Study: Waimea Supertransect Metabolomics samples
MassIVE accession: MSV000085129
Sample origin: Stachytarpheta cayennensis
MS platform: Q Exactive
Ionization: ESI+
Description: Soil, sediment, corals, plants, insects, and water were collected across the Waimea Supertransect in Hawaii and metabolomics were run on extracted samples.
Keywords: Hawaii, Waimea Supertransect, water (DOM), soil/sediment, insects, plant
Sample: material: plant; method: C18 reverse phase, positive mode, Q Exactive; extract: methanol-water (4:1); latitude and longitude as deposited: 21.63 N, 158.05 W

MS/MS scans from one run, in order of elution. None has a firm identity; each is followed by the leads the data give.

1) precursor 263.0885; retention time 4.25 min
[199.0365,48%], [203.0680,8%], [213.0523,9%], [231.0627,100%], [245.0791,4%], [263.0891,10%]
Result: Tentative composition C12H16NaO5+. Another ion of the same compound would help confirm this.
Peak assignments: 263.0891 C12H16NaO5+ (precursor) | 245.0791 C12H14NaO4+ (H2O lost) | 231.0627 C11H12NaO4+ (CH4O lost) | 203.0680 C10H12NaO3+ (C2H4O2 lost)

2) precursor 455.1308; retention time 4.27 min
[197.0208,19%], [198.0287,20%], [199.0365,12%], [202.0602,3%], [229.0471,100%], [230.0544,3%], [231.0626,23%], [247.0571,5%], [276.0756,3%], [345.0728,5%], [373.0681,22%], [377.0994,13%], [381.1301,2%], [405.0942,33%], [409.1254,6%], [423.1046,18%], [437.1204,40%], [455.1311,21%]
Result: Tentative composition C22H24NaO9+.
Peak assignments: 455.1311 C22H24NaO9+ (precursor) | 437.1204 C22H22NaO8+ (H2O lost) | 423.1046 C21H20NaO8+ (CH4O lost) | 409.1254 C21H22NaO7+ (CH2O2 lost) | 377.0994 C20H18NaO6+ (C2H6O3 lost) | 231.0626 C11H12NaO4+ | 229.0471 C11H10NaO4+ | 199.0365 C10H8NaO3+ | 198.0287 C10H7NaO3+• | 197.0208 C10H6NaO3+

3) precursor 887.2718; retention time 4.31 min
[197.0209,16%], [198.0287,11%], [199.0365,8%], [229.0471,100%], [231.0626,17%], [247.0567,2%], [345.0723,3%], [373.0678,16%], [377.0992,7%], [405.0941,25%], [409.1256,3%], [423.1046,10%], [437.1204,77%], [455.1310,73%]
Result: Tentative composition C44H48NaO18+.
Peak assignments: 455.1310 C22H24NaO9+ | 437.1204 C22H22NaO8+ | 423.1046 C21H20NaO8+ | 405.0941 C21H18NaO7+ | 377.0992 C20H18NaO6+ | 373.0678 C20H14NaO6+ | 231.0626 C11H12NaO4+ | 229.0471 C11H10NaO4+ | 199.0365 C10H8NaO3+ | 198.0287 C10H7NaO3+• | 197.0209 C10H6NaO3+

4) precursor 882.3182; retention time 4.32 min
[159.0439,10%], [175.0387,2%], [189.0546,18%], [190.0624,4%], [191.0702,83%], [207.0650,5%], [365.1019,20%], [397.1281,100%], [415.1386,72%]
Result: Tentative composition C44H52NO18+. Another ion of the same compound would help confirm this.
Peak assignments: 415.1386 C22H23O8+ | 397.1281 C22H21O7+ | 365.1019 C21H17O6+ | 207.0650 C11H11O4+ | 191.0702 C11H11O3+ | 189.0546 C11H9O3+ | 159.0439 C10H7O2+

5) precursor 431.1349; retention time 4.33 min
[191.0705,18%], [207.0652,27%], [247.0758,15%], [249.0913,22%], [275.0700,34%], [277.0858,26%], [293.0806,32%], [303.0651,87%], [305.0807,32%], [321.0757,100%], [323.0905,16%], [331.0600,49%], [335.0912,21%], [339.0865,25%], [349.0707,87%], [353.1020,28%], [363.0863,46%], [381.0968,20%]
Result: Likely formula C22H22O9 ([M+H]+, ion C22H23O9+).
Peak assignments: 381.0968 C21H17O7+ (CH6O2 lost) | 363.0863 C21H15O6+ (CH8O3 lost) | 353.1020 C20H17O6+ (C2H6O3 lost) | 349.0707 C20H13O6+ (C2H10O3 lost) | 339.0865 C19H15O6+ (C3H8O3 lost) | 335.0912 C20H15O5+ (C2H8O4 lost) | 331.0600 C20H11O5+ (C2H12O4 lost) | 321.0757 C19H13O5+ (C3H10O4 lost) | 305.0807 C19H13O4+ (C3H10O5 lost) | 303.0651 C19H11O4+ (C3H12O5 lost) | 293.0806 C18H13O4+ (C4H10O5 lost) | 277.0858 C18H13O3+ (C4H10O6 lost) | 249.0913 C17H13O2+ (C5H10O7 lost) | 247.0758 C17H11O2+ (C5H12O7 lost) | 207.0652 C11H11O4+ | 191.0705 C11H11O3+

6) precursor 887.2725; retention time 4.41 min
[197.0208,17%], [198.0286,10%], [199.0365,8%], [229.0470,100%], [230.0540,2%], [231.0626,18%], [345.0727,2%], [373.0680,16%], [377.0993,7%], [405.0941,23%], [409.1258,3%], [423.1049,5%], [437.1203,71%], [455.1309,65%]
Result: Tentative composition C44H48NaO18+.
Peak assignments: 455.1309 C22H24NaO9+ | 437.1203 C22H22NaO8+ | 423.1049 C21H20NaO8+ | 405.0941 C21H18NaO7+ | 377.0993 C20H18NaO6+ | 373.0680 C20H14NaO6+ | 231.0626 C11H12NaO4+ | 229.0470 C11H10NaO4+ | 199.0365 C10H8NaO3+ | 197.0208 C10H6NaO3+

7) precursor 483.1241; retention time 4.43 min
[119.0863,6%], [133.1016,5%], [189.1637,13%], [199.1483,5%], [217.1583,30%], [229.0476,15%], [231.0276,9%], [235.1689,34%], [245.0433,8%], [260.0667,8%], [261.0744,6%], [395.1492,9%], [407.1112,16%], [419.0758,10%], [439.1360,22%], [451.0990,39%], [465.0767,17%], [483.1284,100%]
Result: Likely formula C23H24O10 ([M+Na]+, ion C23H24NaO10+).
Peak assignments: 483.1284 C23H24NaO10+ (precursor) | 439.1360 C22H24NaO8+ (CO2 lost) | 407.1112 C21H20NaO7+ (C2H4O3 lost) | 261.0744 C12H14NaO5+ | 260.0667 C12H13NaO5+• | 245.0433 C11H10NaO5+ | 231.0276 C10H8NaO5+ | 229.0476 C11H10NaO4+ | 217.1583 C15H21O+ | 199.1483 C15H19+ | 133.1016 C10H13+ | 119.0863 C9H11+

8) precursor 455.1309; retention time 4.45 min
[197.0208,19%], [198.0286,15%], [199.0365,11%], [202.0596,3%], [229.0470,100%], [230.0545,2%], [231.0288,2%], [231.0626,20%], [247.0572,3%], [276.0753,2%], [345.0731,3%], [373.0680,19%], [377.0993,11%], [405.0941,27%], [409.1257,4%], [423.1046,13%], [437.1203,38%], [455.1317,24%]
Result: Tentative composition C22H24NaO9+.
Peak assignments: 455.1317 C22H24NaO9+ (precursor) | 437.1203 C22H22NaO8+ (H2O lost) | 423.1046 C21H20NaO8+ (CH4O lost) | 377.0993 C20H18NaO6+ (C2H6O3 lost) | 231.0626 C11H12NaO4+ | 229.0470 C11H10NaO4+ | 199.0365 C10H8NaO3+ | 198.0286 C10H7NaO3+• | 197.0208 C10H6NaO3+

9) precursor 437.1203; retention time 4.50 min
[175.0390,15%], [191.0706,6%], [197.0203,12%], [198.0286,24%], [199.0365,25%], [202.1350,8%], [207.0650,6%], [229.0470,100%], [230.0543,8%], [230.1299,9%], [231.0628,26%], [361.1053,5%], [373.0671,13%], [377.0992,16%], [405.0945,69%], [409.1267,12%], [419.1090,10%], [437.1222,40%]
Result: Likely formula C22H22O8 ([M+Na]+, ion C22H22NaO8+).
Peak assignments: 437.1222 C22H22NaO8+ (precursor) | 409.1267 C21H22NaO7+ (CO lost) | 405.0945 C21H18NaO7+ (CH4O lost) | 377.0992 C20H18NaO6+ (C2H4O2 lost) | 361.1053 C20H18NaO5+ (C2H4O3 lost) | 231.0628 C11H12NaO4+ | 229.0470 C11H10NaO4+ | 207.0650 C11H11O4+ | 199.0365 C10H8NaO3+ | 198.0286 C10H7NaO3+• | 191.0706 C11H11O3+ | 175.0390 C10H7O3+

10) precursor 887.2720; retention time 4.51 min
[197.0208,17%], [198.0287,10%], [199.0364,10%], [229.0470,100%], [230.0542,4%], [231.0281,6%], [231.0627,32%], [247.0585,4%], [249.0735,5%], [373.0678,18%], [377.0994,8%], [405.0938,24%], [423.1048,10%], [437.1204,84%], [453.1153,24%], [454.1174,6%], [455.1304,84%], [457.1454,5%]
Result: Tentative composition C44H48NaO18+.
Peak assignments: 457.1454 C31H21O4+ | 453.1153 C22H22NaO9+ | 437.1204 C22H22NaO8+ | 423.1048 C21H20NaO8+ | 377.0994 C20H18NaO6+ | 373.0678 C20H14NaO6+ | 249.0735 C11H14NaO5+ | 231.0627 C11H12NaO4+ | 229.0470 C11H10NaO4+ | 199.0364 C10H8NaO3+ | 197.0208 C10H6NaO3+

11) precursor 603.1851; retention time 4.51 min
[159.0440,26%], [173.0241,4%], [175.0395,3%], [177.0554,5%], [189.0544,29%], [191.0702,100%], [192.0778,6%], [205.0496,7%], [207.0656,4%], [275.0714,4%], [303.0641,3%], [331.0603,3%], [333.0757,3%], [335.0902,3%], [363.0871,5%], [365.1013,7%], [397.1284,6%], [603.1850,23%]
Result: Tentative composition C31H32NaO11+. A better scan would help confirm this.
Peak assignments: 603.1850 C31H32NaO11+ (precursor) | 397.1284 C22H21O7+ | 365.1013 C19H18NaO6+ | 363.0871 C21H15O6+ | 205.0496 C11H9O4+ | 191.0702 C11H11O3+ | 189.0544 C11H9O3+ | 177.0554 C10H9O3+ | 159.0440 C10H7O2+

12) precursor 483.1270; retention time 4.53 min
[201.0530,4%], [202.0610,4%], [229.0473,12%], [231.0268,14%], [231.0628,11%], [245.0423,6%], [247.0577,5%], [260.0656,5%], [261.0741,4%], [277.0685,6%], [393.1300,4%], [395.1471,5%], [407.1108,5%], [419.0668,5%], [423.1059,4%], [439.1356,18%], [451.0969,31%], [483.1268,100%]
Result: Likely formula C23H24O10 ([M+Na]+, ion C23H24NaO10+). A better scan would help confirm this.
Peak assignments: 483.1268 C23H24NaO10+ (precursor) | 423.1059 C21H20NaO8+ (C2H4O2 lost) | 407.1108 C21H20NaO7+ (C2H4O3 lost) | 395.1471 C21H24NaO6+ (C2O4 lost) | 277.0685 C12H14NaO6+ | 261.0741 C12H14NaO5+ | 260.0656 C12H13NaO5+• | 247.0577 C11H12NaO5+ | 245.0423 C11H10NaO5+ | 231.0628 C11H12NaO4+ | 231.0268 C10H8NaO5+ | 229.0473 C11H10NaO4+ | 202.0610 C10H11NaO3+• | 201.0530 C10H10NaO3+

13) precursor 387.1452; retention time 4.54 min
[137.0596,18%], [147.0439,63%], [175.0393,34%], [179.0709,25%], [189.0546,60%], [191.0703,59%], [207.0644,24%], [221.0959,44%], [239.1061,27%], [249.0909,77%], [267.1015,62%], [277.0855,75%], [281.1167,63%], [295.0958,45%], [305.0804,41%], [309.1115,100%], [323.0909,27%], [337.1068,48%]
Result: Tentative composition C21H23O7+.
Peak assignments: 337.1068 C20H17O5+ (CH6O2 lost) | 305.0804 C19H13O4+ (C2H10O3 lost) | 277.0855 C18H13O3+ (C3H10O4 lost) | 267.1015 C17H15O3+ (C4H8O4 lost) | 249.0909 C17H13O2+ (C4H10O5 lost) | 221.0959 C16H13O+ (C5H10O6 lost) | 191.0703 C11H11O3+ (C10H12O4 lost) | 189.0546 C11H9O3+ (C10H14O4 lost) | 179.0709 C10H11O3+ | 175.0393 C10H7O3+ | 147.0439 C9H7O2+ | 137.0596 C8H9O2+
Possible structures for C21H22O7 [M+H]+ (probability): C=C1C(=O)C23CC1(OC)CCC2C12C=CC(=O)C(C)(C(=O)O1)C2C3C(=O)OC 0.14 | something else 0.86

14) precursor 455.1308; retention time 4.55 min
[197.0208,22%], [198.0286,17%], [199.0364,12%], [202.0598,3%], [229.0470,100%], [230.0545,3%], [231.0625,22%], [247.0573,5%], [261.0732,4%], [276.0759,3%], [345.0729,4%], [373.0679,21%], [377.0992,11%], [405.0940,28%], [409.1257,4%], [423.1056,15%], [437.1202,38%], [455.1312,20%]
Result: Tentative composition C22H24NaO9+.
Peak assignments: 455.1312 C22H24NaO9+ (precursor) | 437.1202 C22H22NaO8+ (H2O lost) | 423.1056 C21H20NaO8+ (CH4O lost) | 409.1257 C21H22NaO7+ (CH2O2 lost) | 377.0992 C20H18NaO6+ (C2H6O3 lost) | 247.0573 C11H12NaO5+ | 231.0625 C11H12NaO4+ | 229.0470 C11H10NaO4+ | 199.0364 C10H8NaO3+ | 198.0286 C10H7NaO3+• | 197.0208 C10H6NaO3+

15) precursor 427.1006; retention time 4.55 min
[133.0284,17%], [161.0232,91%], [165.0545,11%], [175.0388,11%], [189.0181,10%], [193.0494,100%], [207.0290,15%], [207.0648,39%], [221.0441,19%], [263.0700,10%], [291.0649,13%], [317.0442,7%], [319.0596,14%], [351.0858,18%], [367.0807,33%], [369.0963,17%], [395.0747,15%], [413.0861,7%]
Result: Losses from the precursor: CH4O to 395.0747, C2H4O2 to 367.0807. No confident formula. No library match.
